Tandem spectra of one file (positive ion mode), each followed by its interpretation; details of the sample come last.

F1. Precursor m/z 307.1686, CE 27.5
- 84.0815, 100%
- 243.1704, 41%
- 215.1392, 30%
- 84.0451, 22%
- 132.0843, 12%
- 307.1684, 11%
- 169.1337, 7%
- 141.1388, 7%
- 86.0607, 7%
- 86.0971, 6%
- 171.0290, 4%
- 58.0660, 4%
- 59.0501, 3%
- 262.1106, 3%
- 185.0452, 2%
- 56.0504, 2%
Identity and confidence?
Tentative formulas, best first: C13H27N2O4S+ (score 0.60, explains 78%). Top candidate: [M+H]+ of C13H26N2O4S. Assuming C13H27N2O4S+: main product ions: 243.1704 C12H23N2O3+, 215.1392 C10H19N2O3+, 169.1337 C9H17N2O+, 141.1388 C8H17N2+, 132.0843 C6H14NS+, 86.0971 C5H12N+, 86.0607 C4H8NO+, 84.0815 C5H10N+, 84.0451 C4H6NO+.

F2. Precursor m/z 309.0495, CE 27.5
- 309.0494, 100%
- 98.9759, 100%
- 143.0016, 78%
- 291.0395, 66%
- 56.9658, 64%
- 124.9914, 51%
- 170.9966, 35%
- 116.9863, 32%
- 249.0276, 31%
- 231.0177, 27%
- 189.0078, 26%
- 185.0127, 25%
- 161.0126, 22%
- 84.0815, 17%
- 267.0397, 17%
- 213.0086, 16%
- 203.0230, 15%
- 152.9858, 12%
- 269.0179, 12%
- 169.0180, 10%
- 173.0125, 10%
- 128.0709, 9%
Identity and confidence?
Reads as calcium adduct ion (CaC9H17O9+). Confidence 0.89.

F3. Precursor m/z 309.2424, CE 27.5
- 67.0551, 100% <C5H7+>
- 81.0707, 94% <C6H9+>
- 277.2162, 88% <C18H29O2+>
- 93.0706, 79% <C7H9+>
- 79.0550, 73% <C6H7+>
- 55.0552, 56% <C4H7+>
- 99.0810, 56% <C6H11O+>
- 71.0864, 55% <C5H11+>
- 95.0861, 54% <C7H11+>
- 69.0707, 51% <C5H9+>
- 151.1120, 51% <C10H15O+>
- 91.0549, 50% <C7H7+>
- 81.0342, 44% <C5H5O+>
- 107.0861, 42% <C8H11+>
- 105.0704, 38% <C8H9+>
- 165.1277, 37% <C11H17O+>
- 95.0498, 35% <C6H7O+>
- 113.0964, 29% <C7H13O+>
- 109.1018, 29% <C8H13+>
- 161.1324, 29% <C12H17+>
- 83.0862, 28% <C6H11+>
- 97.1018, 27% <C7H13+>
What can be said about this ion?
Tentatively the lipid FA 18:3;O methyl ester (C19H32O3, [M+H]+). Confidence 0.63.

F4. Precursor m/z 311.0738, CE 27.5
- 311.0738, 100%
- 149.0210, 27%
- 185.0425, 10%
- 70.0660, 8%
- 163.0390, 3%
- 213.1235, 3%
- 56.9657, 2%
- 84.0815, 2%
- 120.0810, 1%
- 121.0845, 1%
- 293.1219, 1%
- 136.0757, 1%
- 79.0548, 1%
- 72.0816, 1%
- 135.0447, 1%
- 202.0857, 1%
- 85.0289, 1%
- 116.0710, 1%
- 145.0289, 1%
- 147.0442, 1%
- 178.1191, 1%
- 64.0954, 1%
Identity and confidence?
Neutral losses: C6H10O5 to 149.0210. Fragments with one fitting formula: 120.0810 C8H10N+.

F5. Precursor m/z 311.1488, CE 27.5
- 137.0598, 100% <C8H9O2+>
- 251.1070, 80%
- 219.0807, 65%
- 191.1067, 63% <C12H15O2+>
- 91.0549, 57% <C7H7+>
- 279.1013, 54%
- 83.0499, 53% <C5H7O+>
- 191.0856, 50% <C15H11+>
- 105.0703, 50% <C8H9+>
- 311.1506, 41% <precursor>
- 93.0704, 40% <C7H9+>
- 121.0652, 39% <C8H9O+>
- 79.0549, 38% <C6H7+>
- 187.0753, 35%
- 149.0598, 34% <C9H9O2+>
- 69.0343, 31% <C4H5O+>
- 111.0444, 30% <C6H7O2+>
- 71.0499, 27% <C4H7O+>
- 247.0756, 27%
- 161.0599, 22% <C10H9O2+>
- 135.0805, 22% <C9H11O+>
- 67.0551, 21% <C5H7+>
What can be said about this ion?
Tentative composition C16H23O6+. Confidence 0.62.
Candidates for C16H22O6 [M+H]+, with the chance of each: Bidenoside C, CC=CC#CC#CCCCOC1OC(CO)C(O)C(O)C1O 0.07; Oxirapentyn G, C=C(C)C#CC1(O)C(O)C2OC(C)(C)C(O)CC23OC3C1O 0.04; other 0.89

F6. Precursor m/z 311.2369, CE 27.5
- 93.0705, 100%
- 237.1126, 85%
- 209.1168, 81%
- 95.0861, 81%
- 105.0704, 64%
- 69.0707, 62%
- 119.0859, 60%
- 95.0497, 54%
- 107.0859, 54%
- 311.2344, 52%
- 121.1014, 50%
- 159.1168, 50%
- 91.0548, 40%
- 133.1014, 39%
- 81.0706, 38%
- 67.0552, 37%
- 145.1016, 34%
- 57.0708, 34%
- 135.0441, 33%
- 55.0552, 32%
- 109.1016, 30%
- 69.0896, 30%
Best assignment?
Fragments with one fitting formula: 159.1168 C12H15+, 145.1016 C11H13+, 133.1014 C10H13+, 121.1014 C9H13+, 119.0859 C9H11+, 109.1016 C8H13+, 107.0859 C8H11+, 105.0704 C8H9+, 95.0861 C7H11+, 95.0497 C6H7O+, 93.0705 C7H9+, 91.0548 C7H7+, 81.0706 C6H9+.

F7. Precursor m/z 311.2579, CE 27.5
- 311.2578, 100% <precursor>
- 69.0707, 78% <C5H9+>
- 55.0551, 73% <C4H7+>
- 83.0862, 69% <C6H11+>
- 97.1017, 45% <C7H13+>
- 57.0708, 36% <C4H9+>
- 57.0344, 33% <C3H5O+>
- 71.0863, 19% <C5H11+>
- 81.0705, 18% <C6H9+>
- 67.0551, 17% <C5H7+>
- 95.0860, 14% <C7H11+>
- 111.1172, 13% <C8H15+>
- 93.0705, 12% <C7H9+>
- 121.1015, 11% <C9H13+>
- 107.0859, 11% <C8H11+>
- 209.1170, 10%
- 135.1169, 9% <C10H15+>
- 237.1121, 9%
- 79.0550, 8% <C6H7+>
- 97.0652, 8% <C6H9O+>
- 85.1018, 7% <C6H13+>
- 109.1015, 6% <C8H13+>
What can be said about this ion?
Tentatively the lipid MG 16:1 (C19H36O4, [M+H-H2O]+). Confidence 0.52.

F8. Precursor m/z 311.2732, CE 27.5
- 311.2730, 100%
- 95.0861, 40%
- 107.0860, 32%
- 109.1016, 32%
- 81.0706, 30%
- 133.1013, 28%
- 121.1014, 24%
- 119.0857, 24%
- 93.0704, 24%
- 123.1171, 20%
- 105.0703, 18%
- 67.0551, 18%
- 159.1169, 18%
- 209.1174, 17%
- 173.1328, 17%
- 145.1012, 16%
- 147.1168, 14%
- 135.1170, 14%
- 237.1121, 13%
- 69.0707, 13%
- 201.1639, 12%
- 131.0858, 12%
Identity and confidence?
Tentative formulas, best first: C23H35+ (score 0.78, explains 83%). Assuming C23H35+: assigned ions: 201.1639 C15H21+, 173.1328 C13H17+, 159.1169 C12H15+, 147.1168 C11H15+, 145.1012 C11H13+, 135.1170 C10H15+, 133.1013 C10H13+, 131.0858 C10H11+, 123.1171 C9H15+, 121.1014 C9H13+, 119.0857 C9H11+, 109.1016 C8H13+, 107.0860 C8H11+, 105.0703 C8H9+, 95.0861 C7H11+, 93.0704 C7H9+, 81.0706 C6H9+, 69.0707 C5H9+, 67.0551 C5H7+.

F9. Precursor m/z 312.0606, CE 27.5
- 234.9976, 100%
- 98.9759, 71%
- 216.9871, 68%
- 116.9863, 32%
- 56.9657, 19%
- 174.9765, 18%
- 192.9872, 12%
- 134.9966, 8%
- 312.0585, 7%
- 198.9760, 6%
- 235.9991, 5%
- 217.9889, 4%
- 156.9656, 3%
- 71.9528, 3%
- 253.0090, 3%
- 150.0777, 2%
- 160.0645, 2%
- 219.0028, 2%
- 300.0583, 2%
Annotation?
Reads as calcium adduct ion (CaC9H17N2O6Na+). Confidence 0.61.

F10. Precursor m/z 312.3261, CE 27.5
- 312.3260, 100% <precursor>
- 294.2064, 28%
- 55.0551, 17% <C4H7+>
- 69.0707, 15% <C5H9+>
- 140.0343, 12%
- 57.0708, 10% <C4H9+>
- 62.0609, 9% <C2H8NO+>
- 83.0862, 9% <C6H11+>
- 97.1018, 5% <C7H13+>
- 71.0864, 5% <C5H11+>
- 141.0421, 5%
- 81.0706, 4% <C6H9+>
- 95.0859, 4% <C7H11+>
- 67.0550, 3% <C5H7+>
- 294.3163, 3% <C20H40N+>
- 85.1018, 2% <C6H13+>
- 210.1206, 2%
- 109.1016, 2% <C8H13+>
- 238.1158, 2%
- 181.0499, 2%
- 57.0343, 2% <C3H5O+>
- 58.0660, 2% <C3H8N+>
Which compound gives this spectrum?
Ion C20H42NO+, likely [M+H]+ of C20H41NO; structure open. Confidence 0.80.

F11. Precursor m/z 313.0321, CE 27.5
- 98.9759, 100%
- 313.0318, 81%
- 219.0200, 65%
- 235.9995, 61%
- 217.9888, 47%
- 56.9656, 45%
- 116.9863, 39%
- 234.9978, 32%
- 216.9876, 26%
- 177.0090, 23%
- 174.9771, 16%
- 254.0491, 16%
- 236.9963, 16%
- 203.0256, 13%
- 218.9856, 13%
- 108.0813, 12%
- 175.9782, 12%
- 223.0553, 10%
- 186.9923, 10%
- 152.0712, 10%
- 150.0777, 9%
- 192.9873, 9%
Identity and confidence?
Fragments with one fitting formula: 152.0712 C8H10NO2+, 108.0813 C7H10N+.

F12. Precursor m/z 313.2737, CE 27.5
- 313.2738, 100% <precursor>
- 57.0708, 67% <C4H9+>
- 71.0864, 45% <C5H11+>
- 85.1019, 26% <C6H13+>
- 95.0861, 26% <C7H11+>
- 57.0344, 23% <C3H5O+>
- 81.0706, 19% <C6H9+>
- 83.0863, 13% <C6H11+>
- 109.1016, 13% <C8H13+>
- 67.0551, 12% <C5H7+>
- 69.0707, 11% <C5H9+>
- 97.1016, 8% <C7H13+>
- 257.2479, 8% <C16H33O2+>
- 55.0552, 6% <C4H7+>
- 123.1172, 6% <C9H15+>
- 239.2370, 6% <C16H31O+>
- 89.0604, 4%
- 137.1328, 2%
- 99.1176, 2%
- 103.0757, 2%
- 111.1173, 2%
- 79.0550, 1%
Best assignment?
Probably MG 16:0, C19H38O4, as [M+H-H2O]+. Confidence 0.84.

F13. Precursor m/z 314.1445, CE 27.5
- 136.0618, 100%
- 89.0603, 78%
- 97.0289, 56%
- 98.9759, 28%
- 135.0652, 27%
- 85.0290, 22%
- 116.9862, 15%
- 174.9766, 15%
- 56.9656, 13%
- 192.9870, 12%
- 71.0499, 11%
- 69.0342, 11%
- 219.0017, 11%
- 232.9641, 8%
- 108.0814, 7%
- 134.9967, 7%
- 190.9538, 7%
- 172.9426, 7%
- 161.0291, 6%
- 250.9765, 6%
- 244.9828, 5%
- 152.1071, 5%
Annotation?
Fragments with one fitting formula: 136.0618 C5H6N5+, 108.0814 C7H10N+, 97.0289 C5H5O2+, 89.0603 C4H9O2+, 85.0290 C4H5O2+.

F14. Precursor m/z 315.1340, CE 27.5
- 255.1131, 100% <C15H15N2O2+>
- 283.1080, 70% <C16H15N2O3+>
- 241.0973, 31% <C14H13N2O2+>
- 227.1180, 26% <C14H15N2O+>
- 240.0891, 14% <C14H12N2O2+•>
- 210.0914, 14% <C14H12NO+>
- 212.0922, 12% <C10H14NO4+>
- 213.1011, 7%
- 315.1333, 6% <precursor>
- 198.0777, 6%
- 211.0856, 6%
- 226.0712, 6%
- 199.1243, 5% <C13H15N2+>
- 239.0818, 5% <C14H11N2O2+>
- 256.1172, 5%
- 238.0865, 4% <C15H12NO2+>
- 284.1108, 4%
- 182.0965, 4% <C13H12N+>
- 197.0690, 4%
- 67.0549, 4%
- 83.0498, 4%
- 148.0396, 4%
What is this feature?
Ion C17H19N2O4+, likely [M+H]+ of C17H18N2O4; structure open. Confidence 0.80.

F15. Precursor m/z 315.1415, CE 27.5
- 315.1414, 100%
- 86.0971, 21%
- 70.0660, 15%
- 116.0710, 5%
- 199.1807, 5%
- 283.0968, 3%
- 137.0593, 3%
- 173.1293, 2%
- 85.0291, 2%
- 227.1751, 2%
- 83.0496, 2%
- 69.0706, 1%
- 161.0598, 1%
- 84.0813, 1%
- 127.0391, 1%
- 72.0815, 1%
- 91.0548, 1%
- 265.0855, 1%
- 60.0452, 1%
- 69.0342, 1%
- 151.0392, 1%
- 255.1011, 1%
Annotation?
Fragments with one fitting formula: 116.0710 C5H10NO2+, 91.0548 C7H7+, 86.0971 C5H12N+, 85.0291 C4H5O2+, 84.0813 C5H10N+, 83.0496 C5H7O+.

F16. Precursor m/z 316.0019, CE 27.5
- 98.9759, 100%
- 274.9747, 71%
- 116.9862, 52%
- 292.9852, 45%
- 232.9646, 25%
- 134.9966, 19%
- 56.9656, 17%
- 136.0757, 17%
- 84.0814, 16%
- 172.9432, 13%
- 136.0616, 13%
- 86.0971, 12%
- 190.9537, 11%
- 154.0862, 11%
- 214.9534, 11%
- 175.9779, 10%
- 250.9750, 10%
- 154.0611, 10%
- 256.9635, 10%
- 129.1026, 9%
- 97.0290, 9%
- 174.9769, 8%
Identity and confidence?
Likely inorganic or metal-containing ion. Confidence 0.80.

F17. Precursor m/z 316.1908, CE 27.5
- 83.0499, 100% <C5H7O+>
- 88.0763, 46% <C4H10NO+>
- 74.0608, 17% <C3H8NO+>
- 60.0453, 15% <C2H6NO+>
- 129.0700, 15% <C10H9+>
- 91.0548, 14% <C7H7+>
- 55.0551, 14% <C4H7+>
- 57.0708, 14% <C4H9+>
- 270.2794, 11%
- 115.0545, 9% <C9H7+>
- 105.0703, 8% <C8H9+>
- 117.0702, 8% <C9H9+>
- 106.0865, 7% <C4H12NO2+>
- 128.0625, 7%
- 175.1119, 7% <C12H15O+>
- 56.0504, 6% <C3H6N+>
- 71.0861, 6% <C5H11+>
- 165.0701, 6% <C13H9+>
- 157.1012, 6% <C12H13+>
- 79.0549, 6% <C6H7+>
- 93.0705, 6% <C7H9+>
- 155.0858, 6% <C12H11+>
Best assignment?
Tentative composition C19H26NO3+. Confidence 0.85.

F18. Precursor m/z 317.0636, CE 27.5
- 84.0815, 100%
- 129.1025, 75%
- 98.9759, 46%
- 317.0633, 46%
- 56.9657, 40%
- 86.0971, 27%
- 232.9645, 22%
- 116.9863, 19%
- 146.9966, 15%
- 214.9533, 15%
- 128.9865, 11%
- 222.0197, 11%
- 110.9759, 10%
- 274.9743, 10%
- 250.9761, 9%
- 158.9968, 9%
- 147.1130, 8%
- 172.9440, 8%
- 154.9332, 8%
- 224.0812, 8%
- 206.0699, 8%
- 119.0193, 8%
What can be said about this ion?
Fragments with one fitting formula: 147.1130 C6H15N2O2+, 129.1025 C6H13N2O+, 86.0971 C5H12N+, 84.0815 C5H10N+.

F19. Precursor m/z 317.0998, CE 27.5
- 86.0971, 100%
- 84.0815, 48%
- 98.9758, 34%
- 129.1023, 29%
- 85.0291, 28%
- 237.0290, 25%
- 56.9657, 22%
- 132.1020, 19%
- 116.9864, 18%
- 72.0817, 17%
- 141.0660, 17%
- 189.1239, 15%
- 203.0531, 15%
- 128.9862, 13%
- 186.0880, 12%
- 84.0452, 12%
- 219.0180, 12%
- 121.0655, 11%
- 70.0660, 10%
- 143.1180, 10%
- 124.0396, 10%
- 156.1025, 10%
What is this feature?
Fragments with one fitting formula: 156.1025 C8H14NO2+, 143.1180 C7H15N2O+, 141.0660 C6H9N2O2+, 132.1020 C6H14NO2+, 129.1023 C6H13N2O+, 124.0396 C6H6NO2+, 121.0655 C8H9O+, 86.0971 C5H12N+, 85.0291 C4H5O2+, 84.0815 C5H10N+.

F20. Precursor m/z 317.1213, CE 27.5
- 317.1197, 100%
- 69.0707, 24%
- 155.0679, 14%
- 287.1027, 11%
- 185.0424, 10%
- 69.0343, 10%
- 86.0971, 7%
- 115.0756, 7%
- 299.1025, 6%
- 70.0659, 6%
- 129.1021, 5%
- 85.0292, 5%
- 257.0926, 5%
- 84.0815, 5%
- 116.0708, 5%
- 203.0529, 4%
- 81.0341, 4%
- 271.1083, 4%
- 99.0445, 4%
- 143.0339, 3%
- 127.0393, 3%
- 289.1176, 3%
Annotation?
Neutral losses: C6H10O5 to 155.0679. Fragments with one fitting formula: 129.1021 C6H13N2O+, 127.0393 C6H7O3+, 116.0708 C5H10NO2+, 115.0756 C6H11O2+, 99.0445 C5H7O2+, 86.0971 C5H12N+, 84.0815 C5H10N+, 81.0341 C5H5O+.

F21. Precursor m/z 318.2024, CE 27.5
- 159.1129, 100% <C7H15N2O2+>
- 72.0815, 68% <C4H10N+>
- 86.0971, 56% <C5H12N+>
- 173.1286, 49% <C8H17N2O2+>
- 60.0453, 30% <C2H6NO+>
- 187.1078, 25% <C8H15N2O3+>
- 87.0560, 21% <C3H7N2O+>
- 114.0918, 17% <C6H12NO+>
- 201.1234, 12% <C9H17N2O3+>
- 301.1185, 9%
- 55.0551, 6% <C4H7+>
- 128.1073, 6% <C7H14NO+>
- 132.1023, 5% <C6H14NO2+>
- 277.1300, 3%
- 96.0814, 3%
- 118.0868, 2%
- 137.0599, 2%
- 231.1707, 2%
Identity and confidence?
Tentatively Ser-Val-Leu, CC(C)CC(NC(=O)C(NC(=O)C(N)CO)C(C)C)C(=O)O or a related isomer (C14H27N3O5, [M+H]+). Class: Carboxylic acids and derivatives. Confidence 0.52.
Candidates for C14H27N3O5 [M+H]+, with the chance of each: Ser-Val-Ile, CCC(C)C(NC(=O)C(NC(=O)C(N)CO)C(C)C)C(=O)O 0.20; Ser-Val-Leu, CC(C)CC(NC(=O)C(NC(=O)C(N)CO)C(C)C)C(=O)O 0.15; Ser-Leu-Val, CC(C)CC(NC(=O)C(N)CO)C(=O)NC(C(=O)O)C(C)C 0.07; other 0.58

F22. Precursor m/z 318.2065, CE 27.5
- 256.2634, 100%
- 81.0707, 53% <C6H9+>
- 102.0922, 52% <C5H12NO+>
- 70.0659, 44% <C4H8N+>
- 71.0199, 43%
- 88.0762, 43% <C4H10NO+>
- 91.0547, 42% <C7H7+>
- 57.0707, 30% <C4H9+>
- 95.0500, 29% <C6H7O+>
- 97.1016, 29% <C7H13+>
- 105.0704, 28% <C8H9+>
- 55.0551, 26% <C4H7+>
- 56.9653, 26%
- 107.0854, 26% <C8H11+>
- 149.0971, 26% <C10H13O+>
- 93.0701, 24% <C7H9+>
- 297.9644, 24%
- 92.1009, 23%
- 137.9442, 23%
- 161.1464, 23%
Annotation?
Tentative composition C19H28NO3+. Confidence 0.84.

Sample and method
Source given for the study: Platycodon grandiflorus
Mass spectrometer: Q Exactive
Project: Reference metabolome of Platycodon grandiflorus, several tissues, redundant spectra removed
